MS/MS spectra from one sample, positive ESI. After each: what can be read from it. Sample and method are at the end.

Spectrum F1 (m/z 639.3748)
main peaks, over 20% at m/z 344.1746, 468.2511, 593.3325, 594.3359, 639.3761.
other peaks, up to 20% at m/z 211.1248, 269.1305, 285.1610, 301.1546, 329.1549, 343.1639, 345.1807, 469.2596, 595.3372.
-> Likely formula C35H50N4O7 ([M+H]+, ion C35H51N4O7+). Likely class: Tetrapyrroles and derivatives. A better scan would help confirm this. Confidence 0.87. RT 175 s.
Peak assignments: 639.3761 precursor; 593.3325 C33H45N4O6+ loss of C2H6O; 469.2596 C28H37O6+; 468.2511 C26H34N3O5+; 344.1746 C22H22N3O+; 343.1639 C19H23N2O4+; 329.1549 C23H21O2+; 301.1546 C17H21N2O3+; 285.1610 C17H21N2O2+; 269.1305 C21H17+

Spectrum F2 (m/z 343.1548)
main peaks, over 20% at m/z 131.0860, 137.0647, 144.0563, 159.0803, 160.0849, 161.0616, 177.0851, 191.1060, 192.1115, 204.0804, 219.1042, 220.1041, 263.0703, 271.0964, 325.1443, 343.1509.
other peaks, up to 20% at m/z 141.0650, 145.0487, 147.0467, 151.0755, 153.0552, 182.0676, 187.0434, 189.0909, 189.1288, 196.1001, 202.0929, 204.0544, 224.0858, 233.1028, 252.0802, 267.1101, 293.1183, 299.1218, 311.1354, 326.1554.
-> Composition C20H23O5+; not identified further. RT 173 s.

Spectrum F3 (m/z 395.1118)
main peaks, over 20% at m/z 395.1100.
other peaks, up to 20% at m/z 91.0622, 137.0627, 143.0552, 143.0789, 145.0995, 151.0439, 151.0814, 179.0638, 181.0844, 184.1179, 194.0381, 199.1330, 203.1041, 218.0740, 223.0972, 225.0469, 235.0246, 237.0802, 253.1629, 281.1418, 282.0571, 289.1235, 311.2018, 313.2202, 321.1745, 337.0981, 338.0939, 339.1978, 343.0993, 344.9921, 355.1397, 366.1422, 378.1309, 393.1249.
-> Best ion formula, uncertain: C20H20NaO7+. This ion alone may not settle the call. RT 183 s.

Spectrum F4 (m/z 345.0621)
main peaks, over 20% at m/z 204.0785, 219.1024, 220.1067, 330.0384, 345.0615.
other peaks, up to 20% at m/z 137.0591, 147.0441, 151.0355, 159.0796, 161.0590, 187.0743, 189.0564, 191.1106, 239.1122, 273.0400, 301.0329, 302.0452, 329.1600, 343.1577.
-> Best ion formula, uncertain: C17H13O8+. A better scan would help confirm this. RT 194 s.

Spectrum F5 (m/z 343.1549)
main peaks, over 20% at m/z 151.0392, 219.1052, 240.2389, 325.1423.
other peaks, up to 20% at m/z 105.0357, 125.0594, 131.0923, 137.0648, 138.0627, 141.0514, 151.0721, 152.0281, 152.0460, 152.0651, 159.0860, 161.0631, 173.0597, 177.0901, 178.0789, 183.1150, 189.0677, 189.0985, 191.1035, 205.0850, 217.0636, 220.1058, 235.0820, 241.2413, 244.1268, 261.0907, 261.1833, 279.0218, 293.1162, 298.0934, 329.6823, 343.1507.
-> Likely formula C20H22O5 ([M+H]+, ion C20H23O5+). Confidence 0.79. RT 208 s.
Peak assignments: 343.1507 precursor; 325.1423 C20H21O4+ loss of H2O; 293.1162 C19H17O3+ loss of CH6O2; 261.0907 C18H13O2+ loss of C2H10O3; 205.0850 C12H13O3+; 177.0901 C11H13O2+; 173.0597 C11H9O2+; 151.0392 C8H7O3+; 125.0594 C7H9O2+

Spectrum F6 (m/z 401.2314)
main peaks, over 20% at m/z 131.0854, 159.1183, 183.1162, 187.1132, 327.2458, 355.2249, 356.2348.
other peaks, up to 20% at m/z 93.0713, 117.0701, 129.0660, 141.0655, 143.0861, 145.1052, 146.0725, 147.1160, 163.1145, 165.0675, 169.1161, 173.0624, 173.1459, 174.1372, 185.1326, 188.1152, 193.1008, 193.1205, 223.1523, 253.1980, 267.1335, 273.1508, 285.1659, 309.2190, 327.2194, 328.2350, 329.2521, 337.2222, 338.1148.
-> Best ion formula, uncertain: C24H33O5+. Confidence 0.85. RT 232 s.
Chance of each structure for C24H32O5 [M+H]+: 0.10 CC(C)C1=CC23CCC4C(C)(C(=O)O)CCCC4(C)C2CC1C1C(=O)OC(=O)C13; 0.08 CC(C)C1CC23CCC4C(C)(C(=O)O)CCCC4(C)C2=CC1C1C(=O)OC(=O)C13; 0.04 CC(C)C1=CC23CCC4C(CCCC4(C)C(=O)O)C2(C)CC1C1C(=O)OC(=O)C13; 0.78 other
Peak assignments: 356.2348 C23H32O3+•; 355.2249 C23H31O3+ loss of CH2O2; 309.2190 C22H29O+ loss of C2H4O4; 223.1523 C10H23O5+; 193.1008 C15H13+; 185.1326 C14H17+; 183.1162 C14H15+; 147.1160 C11H15+; 146.0725 C10H10O+•; 143.0861 C11H11+; 131.0854 C10H11+; 117.0701 C9H9+

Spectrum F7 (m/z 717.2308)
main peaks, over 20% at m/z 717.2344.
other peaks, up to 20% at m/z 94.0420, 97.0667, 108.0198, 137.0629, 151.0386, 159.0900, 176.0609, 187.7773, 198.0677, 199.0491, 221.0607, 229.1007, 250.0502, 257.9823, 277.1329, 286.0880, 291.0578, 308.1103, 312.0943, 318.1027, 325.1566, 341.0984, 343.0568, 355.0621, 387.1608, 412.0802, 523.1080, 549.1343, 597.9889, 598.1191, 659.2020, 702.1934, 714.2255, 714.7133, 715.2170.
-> Composition C40H38NaO11+; not identified further. This ion alone may not settle the call. Confidence 0.93. RT 205 s.
Peak assignments: 717.2344 precursor; 549.1343 C27H26NaO11+; 412.0802 C21H16O9+•; 343.0568 C19H12NaO5+; 341.0984 C17H18NaO6+; 229.1007 C18H13+; 221.0607 C15H9O2+; 198.0677 C13H10O2+•; 176.0609 C14H8+•; 151.0386 C8H7O3+; 108.0198 C6H4O2+•; 94.0420 C6H6O+•

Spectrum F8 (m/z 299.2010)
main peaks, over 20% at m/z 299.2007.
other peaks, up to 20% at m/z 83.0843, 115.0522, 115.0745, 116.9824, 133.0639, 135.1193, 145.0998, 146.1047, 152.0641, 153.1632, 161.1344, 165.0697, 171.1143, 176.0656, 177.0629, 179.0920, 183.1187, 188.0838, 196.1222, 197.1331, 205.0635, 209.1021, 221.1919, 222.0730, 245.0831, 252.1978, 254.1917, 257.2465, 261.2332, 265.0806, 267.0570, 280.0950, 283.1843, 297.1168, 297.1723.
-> Best ion formula, uncertain: C20H27O2+. RT 224 s.

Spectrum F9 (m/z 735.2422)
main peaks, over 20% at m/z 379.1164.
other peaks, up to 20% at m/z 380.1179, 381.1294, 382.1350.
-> Best ion formula, uncertain: C40H40NaO12+. Confidence 0.76. RT 179 s.

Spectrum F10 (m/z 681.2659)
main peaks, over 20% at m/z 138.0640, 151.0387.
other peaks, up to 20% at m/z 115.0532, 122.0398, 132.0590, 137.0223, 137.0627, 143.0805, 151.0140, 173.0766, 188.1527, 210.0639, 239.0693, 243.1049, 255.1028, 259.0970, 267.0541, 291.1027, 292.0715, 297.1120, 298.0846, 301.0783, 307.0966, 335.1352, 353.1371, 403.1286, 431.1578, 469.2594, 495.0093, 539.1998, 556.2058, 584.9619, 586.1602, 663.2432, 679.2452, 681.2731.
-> Tentatively Ramonanin B, (rel)-, C=C1C(c2ccc(O)c(OC)c2)OC(c2ccc(O)c(OC)c2)C12CCC1=C(C2)C(c2ccc(O)c(OC)c2)OC1c1ccc(O)c(OC)c1 (C40H40O10, [M+H]+). A better scan would help confirm this. Confidence 0.57. RT 224 s.
Chance of each structure for C40H40O10 [M+H]+: 0.57 Ramonanin B, (rel)-, C=C1C(c2ccc(O)c(OC)c2)OC(c2ccc(O)c(OC)c2)C12CCC1=C(C2)C(c2ccc(O)c(OC)c2)OC1c1ccc(O)c(OC)c1; 0.43 other
Peak assignments: 681.2731 precursor; 353.1371 C21H21O5+; 335.1352 C14H23O9+; 307.0966 C19H15O4+; 297.1120 C18H17O4+; 291.1027 C19H15O3+; 259.0970 C15H15O4+; 255.1028 C16H15O3+; 239.0693 C15H11O3+; 151.0387 C8H7O3+; 137.0223 C7H5O3+; 115.0532 C9H7+

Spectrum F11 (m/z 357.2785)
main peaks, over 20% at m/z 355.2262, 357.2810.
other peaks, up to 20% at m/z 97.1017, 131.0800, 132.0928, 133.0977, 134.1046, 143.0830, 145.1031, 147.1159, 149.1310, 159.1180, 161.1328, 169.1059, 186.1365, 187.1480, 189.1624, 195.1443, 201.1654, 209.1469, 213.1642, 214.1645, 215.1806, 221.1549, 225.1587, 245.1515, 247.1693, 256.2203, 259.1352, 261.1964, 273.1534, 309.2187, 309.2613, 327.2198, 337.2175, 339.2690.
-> Best ion formula, uncertain: C24H37O2+. RT 232 s.

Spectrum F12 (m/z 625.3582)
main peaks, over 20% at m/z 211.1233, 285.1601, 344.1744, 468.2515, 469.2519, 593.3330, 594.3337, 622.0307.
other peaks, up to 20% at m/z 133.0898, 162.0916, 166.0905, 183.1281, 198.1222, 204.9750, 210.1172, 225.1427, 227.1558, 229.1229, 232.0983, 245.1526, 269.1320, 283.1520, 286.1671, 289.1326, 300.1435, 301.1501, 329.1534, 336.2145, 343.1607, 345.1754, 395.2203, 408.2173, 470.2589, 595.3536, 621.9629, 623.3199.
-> Likely formula C34H48N4O7 ([M+H]+, ion C34H49N4O7+). A better scan would help confirm this. Confidence 0.83. RT 171 s.
Peak assignments: 593.3330 C33H45N4O6+ loss of CH4O; 408.2173 C25H30NO4+; 395.2203 C25H31O4+; 344.1744 C22H22N3O+; 343.1607 C14H23N4O6+; 329.1534 C23H21O2+; 301.1501 C12H21N4O5+; 300.1435 C14H22NO6+; 289.1326 C19H17N2O+; 285.1601 C17H21N2O2+; 269.1320 C21H17+; 245.1526 C16H21O2+; 229.1229 C15H17O2+; 211.1233 C14H15N2+; 198.1222 C9H16N3O2+; 162.0916 C10H12NO+

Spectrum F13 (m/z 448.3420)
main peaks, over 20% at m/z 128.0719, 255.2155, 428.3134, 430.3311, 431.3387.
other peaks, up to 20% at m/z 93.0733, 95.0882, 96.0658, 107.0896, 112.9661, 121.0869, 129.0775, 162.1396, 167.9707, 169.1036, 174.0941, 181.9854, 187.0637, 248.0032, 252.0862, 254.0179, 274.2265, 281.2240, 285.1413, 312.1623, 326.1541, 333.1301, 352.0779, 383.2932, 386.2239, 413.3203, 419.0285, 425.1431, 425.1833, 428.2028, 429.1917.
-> Composition C27H46NO4+; not identified further. RT 171 s.

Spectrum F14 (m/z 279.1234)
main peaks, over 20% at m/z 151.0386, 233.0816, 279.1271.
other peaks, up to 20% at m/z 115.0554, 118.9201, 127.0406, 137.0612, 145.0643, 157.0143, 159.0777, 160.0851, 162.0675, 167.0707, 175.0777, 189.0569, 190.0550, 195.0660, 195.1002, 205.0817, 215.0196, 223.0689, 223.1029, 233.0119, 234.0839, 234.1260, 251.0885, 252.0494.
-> Best ion formula, uncertain: C15H19O5+. A better scan would help confirm this. Confidence 0.86. RT 198 s.
Peak assignments: 233.0816 C13H13O4+ loss of C2H6O; 195.1002 C11H15O3+ loss of C4H4O2; 195.0660 C10H11O4+ loss of C5H8O; 167.0707 C9H11O3+; 151.0386 C8H7O3+; 145.0643 C10H9O+

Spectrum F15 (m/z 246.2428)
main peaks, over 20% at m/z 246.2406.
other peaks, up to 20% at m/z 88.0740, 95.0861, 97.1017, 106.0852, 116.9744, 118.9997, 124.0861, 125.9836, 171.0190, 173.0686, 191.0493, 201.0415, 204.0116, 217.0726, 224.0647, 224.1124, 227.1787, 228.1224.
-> Best ion formula, uncertain: C14H32NO2+. RT 186 s.

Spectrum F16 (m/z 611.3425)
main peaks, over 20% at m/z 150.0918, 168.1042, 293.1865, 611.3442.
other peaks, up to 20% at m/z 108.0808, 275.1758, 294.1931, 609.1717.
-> Likely formula C33H46N4O7 ([M+H]+, ion C33H47N4O7+). A better scan would help confirm this. Confidence 0.75. RT 191 s.
Peak assignments: 611.3442 precursor; 294.1931 C16H26N2O3+•; 293.1865 C16H25N2O3+; 275.1758 C16H23N2O2+; 150.0918 C9H12NO+; 108.0808 C7H10N+
